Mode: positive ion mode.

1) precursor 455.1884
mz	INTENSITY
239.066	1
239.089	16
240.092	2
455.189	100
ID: Best ion formula, uncertain: C20H32NaO10+. This ion alone may not settle the call. tR 161 s.

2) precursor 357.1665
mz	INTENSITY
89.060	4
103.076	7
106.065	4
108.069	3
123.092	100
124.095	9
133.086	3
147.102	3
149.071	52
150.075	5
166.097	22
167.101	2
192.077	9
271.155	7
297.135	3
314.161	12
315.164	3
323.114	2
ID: Best ion formula, uncertain: C17H21N6O3+. tR 163 s.
Peak formulas, by exact mass: 314.161 C16H20N5O2+ | 192.077 C9H10N3O2+ | 166.097 C8H12N3O+ | 149.071 C8H9N2O+ | 123.092 C7H11N2+ | 103.076 C5H11O2+

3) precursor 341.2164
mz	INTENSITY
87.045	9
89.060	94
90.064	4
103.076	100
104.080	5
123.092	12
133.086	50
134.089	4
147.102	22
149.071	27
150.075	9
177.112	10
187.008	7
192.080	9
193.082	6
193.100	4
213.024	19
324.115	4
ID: C15H33O8+; most likely C15H32O8 as [M+H]+. No structure assigned. tR 162 s.
Structure candidates for C15H32O8 [M+H]+, most likely first: COCCOCCOCCOCCOCCOCCOCCO, p=0.27 | not listed, p=0.73
Peak formulas, by exact mass: 177.112 C8H17O4+ | 147.102 C7H15O3+ | 103.076 C5H11O2+ | 89.060 C4H9O2+ | 87.045 C4H7O2+

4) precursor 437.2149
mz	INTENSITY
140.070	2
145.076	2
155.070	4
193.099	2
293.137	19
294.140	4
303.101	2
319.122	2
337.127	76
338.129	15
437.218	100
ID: C22H30N4NaO4+; most likely C22H30N4O4 as [M+Na]+. No structure assigned. tR 169 s.
Peak formulas, by exact mass: 437.218 C22H30N4NaO4+ precursor | 337.127 C16H18N4NaO3+ | 293.137 C15H18N4NaO+

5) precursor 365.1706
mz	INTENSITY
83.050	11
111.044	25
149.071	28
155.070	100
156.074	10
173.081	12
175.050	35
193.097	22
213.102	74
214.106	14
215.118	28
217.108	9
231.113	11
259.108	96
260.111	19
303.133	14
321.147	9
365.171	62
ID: C18H25N2O6+; most likely C18H24N2O6 as [M+H]+. No structure assigned. tR 161 s.
Peak formulas, by exact mass: 365.171 C18H25N2O6+ precursor | 321.147 C16H21N2O5+ | 303.133 C16H19N2O4+ | 259.108 C14H15N2O3+ | 231.113 C13H15N2O2+ | 217.108 C10H17O5+ | 215.118 C13H15N2O+ | 213.102 C13H13N2O+ | 193.097 C10H13N2O2+ | 175.050 C9H7N2O2+ | 149.071 C8H9N2O+ | 111.044 C6H7O2+ | 83.050 C5H7O+

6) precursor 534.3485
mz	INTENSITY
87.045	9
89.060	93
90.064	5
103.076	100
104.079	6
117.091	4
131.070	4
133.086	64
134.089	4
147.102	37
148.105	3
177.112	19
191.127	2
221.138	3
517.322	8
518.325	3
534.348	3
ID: [M+NH4]+ of C23H48O12, probably COCCOCCOCCOCCOCCOCCOCCOCCOCCOCCOCCO. Class: Organooxygen compounds. tR 166 s.
Structure candidates for C23H48O12 [M+NH4]+, most likely first: COCCOCCOCCOCCOCCOCCOCCOCCOCCOCCOCCO, p=0.77 | not listed, p=0.23
Peak formulas, by exact mass: 534.348 C23H52NO12+ precursor | 517.322 C23H49O12+ | 177.112 C8H17O4+ | 147.102 C7H15O3+ (piece *CCOCCOCCOC) | 117.091 C6H13O2+ | 103.076 C5H11O2+ (piece *CCOCCOC) | 89.060 C4H9O2+ | 87.045 C4H7O2+

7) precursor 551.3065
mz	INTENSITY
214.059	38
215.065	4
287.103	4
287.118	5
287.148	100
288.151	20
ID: C26H40N8NaO4+; most likely C13H20N4O2 as [2M+Na]+. No structure assigned. This ion alone may not settle the call. tR 163 s.

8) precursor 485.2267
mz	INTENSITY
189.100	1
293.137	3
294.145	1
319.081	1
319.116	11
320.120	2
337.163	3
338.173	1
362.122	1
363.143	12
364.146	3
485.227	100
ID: C25H30N6NaO3+; most likely C25H30N6O3 as [M+Na]+. No structure assigned. tR 168 s.
Peak formulas, by exact mass: 485.227 C25H30N6NaO3+ precursor | 363.143 C18H20N4NaO3+ | 362.122 C17H17N5NaO3+ | 338.173 C19H25NNaO3+ | 337.163 C17H22N4NaO2+

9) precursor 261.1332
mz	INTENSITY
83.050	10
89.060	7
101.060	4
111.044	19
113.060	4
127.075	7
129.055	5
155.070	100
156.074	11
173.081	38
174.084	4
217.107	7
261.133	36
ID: Probably not a sample metabolite as such: magnesium adduct ion, MgC12H19N3O2+. tR 161 s.

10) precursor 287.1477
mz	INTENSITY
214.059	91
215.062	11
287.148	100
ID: Best ion formula, uncertain: C13H20N4NaO2+. This ion alone may not settle the call. tR 160 s.
Peak formulas, by exact mass: 287.148 C13H20N4NaO2+ precursor | 214.059 C9H9N3NaO2+

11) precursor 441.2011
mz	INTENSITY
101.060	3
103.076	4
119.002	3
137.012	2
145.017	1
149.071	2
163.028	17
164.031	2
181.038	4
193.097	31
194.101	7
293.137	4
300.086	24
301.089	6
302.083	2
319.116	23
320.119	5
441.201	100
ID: [M+Na]+ of C23H26N6O2; a weak lead is Cc1ccc(NC(=O)NC(C)c2ccccn2)cc1NC(=O)NC(C)c1ccccn1 or something close to it. Class: Benzene and substituted derivatives. This ion alone may not settle the call. tR 167 s.
Peak formulas, by exact mass: 441.201 C23H26N6NaO2+ precursor | 319.116 C16H16N4NaO2+ | 293.137 C15H18N4NaO+ | 181.038 C9H6N2NaO+ | 149.071 C8H9N2O+ | 103.076 C5H11O2+ | 101.060 C5H9O2+

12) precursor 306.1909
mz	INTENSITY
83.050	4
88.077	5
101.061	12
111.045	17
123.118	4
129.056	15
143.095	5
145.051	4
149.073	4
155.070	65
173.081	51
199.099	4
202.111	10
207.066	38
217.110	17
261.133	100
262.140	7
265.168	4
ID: Best ion formula, uncertain: C14H28NO6+. A better scan would help confirm this. tR 162 s.
Peak formulas, by exact mass: 261.133 C12H21O6+ | 129.056 C6H9O3+ | 123.118 C9H15+ | 111.045 C6H7O2+ | 101.061 C5H9O2+

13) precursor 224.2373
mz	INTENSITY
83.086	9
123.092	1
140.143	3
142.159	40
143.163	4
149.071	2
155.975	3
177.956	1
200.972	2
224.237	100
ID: C15H30N+; most likely C15H29N as [M+H]+. No structure assigned. tR 165 s.
Peak formulas, by exact mass: 224.237 C15H30N+ precursor | 142.159 C9H20N+ | 140.143 C9H18N+ | 83.086 C6H11+

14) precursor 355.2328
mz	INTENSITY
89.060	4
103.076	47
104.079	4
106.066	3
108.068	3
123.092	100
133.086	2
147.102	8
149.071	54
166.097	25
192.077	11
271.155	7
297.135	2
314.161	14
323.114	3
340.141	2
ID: Composition C16H35O8+; not identified further. Much of the strong signal is not assigned to this ion. tR 160 s.

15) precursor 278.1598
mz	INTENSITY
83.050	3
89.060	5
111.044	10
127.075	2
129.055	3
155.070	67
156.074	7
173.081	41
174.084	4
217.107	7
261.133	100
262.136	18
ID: [M+NH4]+ of C12H20O6; best candidate, uncertain: 1,4,7,10-tetraoxacyclohexadecane-11,16-dione, O=C1CCCCC(=O)OCCOCCOCCO1. tR 162 s.
Structure candidates for C12H20O6 [M+NH4]+, most likely first: 1,4,7,10-tetraoxacyclohexadecane-11,16-dione, O=C1CCCCC(=O)OCCOCCOCCO1, p=0.61 | not listed, p=0.39
Peak formulas, by exact mass: 261.133 C12H21O6+ | 217.107 C10H17O5+ | 111.044 C6H7O2+ | 89.060 C4H9O2+

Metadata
Source: Homo sapiens
MS platform: Q Exactive
Preparation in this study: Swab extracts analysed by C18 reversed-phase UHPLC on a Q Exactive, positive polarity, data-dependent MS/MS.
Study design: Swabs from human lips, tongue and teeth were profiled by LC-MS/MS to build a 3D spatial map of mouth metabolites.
Method: C18 RP-UHPLC, Q Exactive, positive mode
Material: mouth swab
Study: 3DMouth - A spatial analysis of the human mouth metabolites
Tags: Human, Swab, Mouth, Teeth
